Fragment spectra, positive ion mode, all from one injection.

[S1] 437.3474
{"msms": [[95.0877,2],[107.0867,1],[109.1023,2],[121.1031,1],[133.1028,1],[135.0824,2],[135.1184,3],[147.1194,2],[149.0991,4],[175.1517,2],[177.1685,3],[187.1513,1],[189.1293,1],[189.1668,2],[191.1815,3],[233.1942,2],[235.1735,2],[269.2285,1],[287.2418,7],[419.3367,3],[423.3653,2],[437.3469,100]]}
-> Likely formula C30H44O2 ([M+H]+, ion C30H45O2+). This scan alone may not settle the call. Confidence 0.75. Retention time: 534 s.
Ranked candidates for C30H44O2 [M+H]+: CC1CCC2(C)CCC3(C)C(=CC(=O)C4C5(C)C=CC(=O)C(C)(C)C5CCC43C)C2C1C (in silico), p=0.08 | CC1(C)CCC2(C)CCC3(C)C(=CC(=O)C4C5(C)C=CC(=O)C(C)(C)C5CCC43C)C2C1 (in silico), p=0.08 | something else, p=0.84
Peak assignments: 95.0877 = C7H11+ | 107.0867 = C8H11+ | 109.1023 = C8H13+ | 121.1031 = C9H13+ | 133.1028 = C10H13+ | 135.0824 = C9H11O+ | 135.1184 = C10H15+ | 147.1194 = C11H15+ | 187.1513 = C14H19+ | 189.1293 = C13H17O+ | 189.1668 = C14H21+ | 191.1815 = C14H23+ | 233.1942 = C16H25O+ | 235.1735 = C15H23O2+ | 269.2285 = C20H29+ | 287.2418 = C20H31O+ | 419.3367 = C30H43O+ (H2O lost) | 437.3469 = precursor

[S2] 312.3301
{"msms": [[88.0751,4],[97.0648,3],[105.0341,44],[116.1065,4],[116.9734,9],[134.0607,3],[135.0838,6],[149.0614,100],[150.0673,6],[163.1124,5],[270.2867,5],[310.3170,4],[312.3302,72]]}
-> Composition C20H42NO+; not identified further. This scan alone may not settle the call. Retention time: 536 s.

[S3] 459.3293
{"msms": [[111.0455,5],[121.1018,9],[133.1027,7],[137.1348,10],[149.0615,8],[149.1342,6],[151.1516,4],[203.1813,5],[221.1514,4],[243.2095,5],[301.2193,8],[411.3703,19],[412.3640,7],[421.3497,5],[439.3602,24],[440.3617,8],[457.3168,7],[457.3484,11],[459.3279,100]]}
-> Composition C30H44NaO2+; not identified further. Another ion of the same compound would help confirm this. Retention time: 537 s.

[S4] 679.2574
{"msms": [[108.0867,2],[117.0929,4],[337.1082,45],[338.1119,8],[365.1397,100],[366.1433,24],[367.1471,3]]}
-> Formula candidates: C33H43O15+ 0.35; C31H44NaO15+ 0.15; C28H43N2O17+ 0.10. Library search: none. Retention time: 541 s.

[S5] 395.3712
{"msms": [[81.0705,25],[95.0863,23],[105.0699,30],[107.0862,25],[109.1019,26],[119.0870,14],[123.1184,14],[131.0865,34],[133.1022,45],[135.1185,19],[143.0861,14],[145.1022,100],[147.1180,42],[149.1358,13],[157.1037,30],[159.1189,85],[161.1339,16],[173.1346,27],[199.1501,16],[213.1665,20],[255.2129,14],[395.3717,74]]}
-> Likely formula C29H50O2 ([M+H-2H2O]+, ion C29H47+). Confidence 0.90. Retention time: 555 s.
Peak assignments: 81.0705 = C6H9+ | 95.0863 = C7H11+ | 105.0699 = C8H9+ | 107.0862 = C8H11+ | 109.1019 = C8H13+ | 119.0870 = C9H11+ | 123.1184 = C9H15+ | 131.0865 = C10H11+ | 133.1022 = C10H13+ | 135.1185 = C10H15+ | 143.0861 = C11H11+ | 145.1022 = C11H13+ | 147.1180 = C11H15+ | 157.1037 = C12H13+ | 159.1189 = C12H15+ | 161.1339 = C12H17+ | 173.1346 = C13H17+ | 199.1501 = C15H19+ | 213.1665 = C16H21+ | 255.2129 = C19H27+ | 395.3717 = precursor

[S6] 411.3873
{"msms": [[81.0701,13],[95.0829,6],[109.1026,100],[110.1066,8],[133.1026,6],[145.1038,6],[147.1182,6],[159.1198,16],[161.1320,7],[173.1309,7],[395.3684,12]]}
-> Likely formula C26H50O3 ([M+H]+, ion C26H51O3+). This scan alone may not settle the call. Confidence 0.83. Retention time: 557 s.
Peak assignments: 81.0701 = C6H9+ | 109.1026 = C8H13+ | 133.1026 = C10H13+ | 145.1038 = C11H13+ | 147.1182 = C11H15+ | 161.1320 = C12H17+

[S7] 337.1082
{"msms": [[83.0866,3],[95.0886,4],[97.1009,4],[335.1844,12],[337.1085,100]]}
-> Ion formula probably C18H18NaO5+. This scan alone may not settle the call. Retention time: 558 s.

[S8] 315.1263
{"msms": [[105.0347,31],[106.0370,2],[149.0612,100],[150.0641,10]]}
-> [M+H]+ of C18H18O5; probably Diethylene glycol dibenzoate, O=C(OCCOCCOC(=O)c1ccccc1)c1ccccc1 or a near isomer. Confidence 0.89. Retention time: 562 s.
Ranked candidates for C18H18O5 [M+H]+: Diethylene glycol dibenzoate, O=C(OCCOCCOC(=O)c1ccccc1)c1ccccc1, p=0.45 | something else, p=0.55
Peak assignments: 105.0347 = C7H5O+ | 149.0612 = C9H9O2+

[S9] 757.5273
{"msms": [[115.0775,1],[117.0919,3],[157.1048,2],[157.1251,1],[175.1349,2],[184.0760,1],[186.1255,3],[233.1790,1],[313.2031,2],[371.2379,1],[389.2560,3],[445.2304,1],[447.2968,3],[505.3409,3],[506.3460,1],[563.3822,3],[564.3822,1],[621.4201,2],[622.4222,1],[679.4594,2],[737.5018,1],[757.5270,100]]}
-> Ion formula probably C42H75N2NaO6P+. Another ion of the same compound would help confirm this. Confidence 0.87. Retention time: 565 s.
Peak assignments: 115.0775 = C6H11O2+ | 117.0919 = C6H13O2+ | 157.1251 = C9H17O2+ | 186.1255 = C11H17NNa+ | 757.5270 = precursor

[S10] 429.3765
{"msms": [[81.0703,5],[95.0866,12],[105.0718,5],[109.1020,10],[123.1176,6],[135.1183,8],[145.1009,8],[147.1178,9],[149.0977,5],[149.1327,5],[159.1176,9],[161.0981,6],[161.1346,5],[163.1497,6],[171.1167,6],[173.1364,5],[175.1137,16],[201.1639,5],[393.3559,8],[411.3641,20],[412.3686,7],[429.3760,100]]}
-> Tentatively CCC(CCC(C)C1CCC2C3C(=O)C=C4CC(O)CCC4(C)C3CCC12C)C(C)C or a related isomer (C29H48O2, [M+H]+). Confidence 0.51. Retention time: 566 s.
Ranked candidates for C29H48O2 [M+H]+: CCC(CCC(C)C1CCC2C3C(=O)C=C4CC(O)CCC4(C)C3CCC12C)C(C)C, p=0.34 | CCC(CCC(C)C1CCC2C3C(C=O)=C4CC(O)CCC4(C)C3CCC12C)C(C)C, p=0.08 | Stigmastane-3,6-dione, CCC(CCC(C)C1CCC2C3CC(=O)C4CC(=O)CCC4(C)C3CCC12C)C(C)C, p=0.04 | something else, p=0.54
Peak assignments: 81.0703 = C6H9+ | 95.0866 = C7H11+ | 105.0718 = C8H9+ | 109.1020 = C8H13+ | 123.1176 = C9H15+ | 135.1183 = C10H15+ | 145.1009 = C11H13+ | 147.1178 = C11H15+ | 149.0977 = C10H13O+ | 149.1327 = C11H17+ | 159.1176 = C12H15+ | 161.0981 = C11H13O+ | 161.1346 = C12H17+ | 163.1497 = C12H19+ | 171.1167 = C13H15+ | 175.1137 = C12H15O+ | 201.1639 = C15H21+ | 393.3559 = C29H45+ (2 H2O lost) | 411.3641 = C29H47O+ (H2O lost) | 429.3760 = precursor

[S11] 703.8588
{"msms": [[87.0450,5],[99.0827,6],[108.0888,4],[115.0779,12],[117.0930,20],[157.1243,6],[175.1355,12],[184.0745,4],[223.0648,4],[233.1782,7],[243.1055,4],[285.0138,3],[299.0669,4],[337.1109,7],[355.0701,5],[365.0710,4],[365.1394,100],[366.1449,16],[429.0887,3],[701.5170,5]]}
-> Small ions: 115.0779 C6H11O2+, 99.0827 C6H11O+. No confident formula. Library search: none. Retention time: 573 s.

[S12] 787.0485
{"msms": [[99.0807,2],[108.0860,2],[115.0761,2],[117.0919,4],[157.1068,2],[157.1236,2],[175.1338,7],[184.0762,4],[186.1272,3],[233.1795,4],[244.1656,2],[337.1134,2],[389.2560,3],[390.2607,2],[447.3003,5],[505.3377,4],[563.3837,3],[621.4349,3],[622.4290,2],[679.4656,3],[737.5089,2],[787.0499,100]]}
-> No confident formula. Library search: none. Retention time: 573 s.

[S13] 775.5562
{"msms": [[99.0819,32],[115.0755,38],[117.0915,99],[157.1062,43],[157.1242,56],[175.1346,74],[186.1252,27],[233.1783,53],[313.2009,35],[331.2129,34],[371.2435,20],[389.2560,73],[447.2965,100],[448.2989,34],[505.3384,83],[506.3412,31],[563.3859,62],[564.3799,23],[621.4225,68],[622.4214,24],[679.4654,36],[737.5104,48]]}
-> No confident formula. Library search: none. Retention time: 576 s.

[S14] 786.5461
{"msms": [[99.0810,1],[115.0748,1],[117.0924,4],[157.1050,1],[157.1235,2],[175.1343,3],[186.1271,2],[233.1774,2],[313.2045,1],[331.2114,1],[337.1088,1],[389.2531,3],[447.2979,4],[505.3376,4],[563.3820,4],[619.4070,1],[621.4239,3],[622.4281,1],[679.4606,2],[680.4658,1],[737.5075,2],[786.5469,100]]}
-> Likely the lipid PC O-36:6 (C44H78NO7P, [M+Na]+). Another ion of the same compound would help confirm this. Confidence 0.70. Retention time: 579 s.
Peak assignments: 99.0810 = C6H11O+ | 115.0748 = C6H11O2+ | 117.0924 = C6H13O2+ | 157.1235 = C9H17O2+ | 175.1343 = C9H19O3+ | 233.1774 = C12H25O4+ | 619.4070 = C34H61NaO6P+ | 786.5469 = precursor

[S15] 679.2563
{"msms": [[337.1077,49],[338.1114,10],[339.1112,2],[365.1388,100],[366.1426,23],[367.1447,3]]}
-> Formula candidates: C33H43O15+ 0.24; C28H43N2O17+ 0.11; C40H39O10+ 0.10. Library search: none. Retention time: 584 s.

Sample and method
Organism: Homo sapiens
Acquired on: maXis
Preparation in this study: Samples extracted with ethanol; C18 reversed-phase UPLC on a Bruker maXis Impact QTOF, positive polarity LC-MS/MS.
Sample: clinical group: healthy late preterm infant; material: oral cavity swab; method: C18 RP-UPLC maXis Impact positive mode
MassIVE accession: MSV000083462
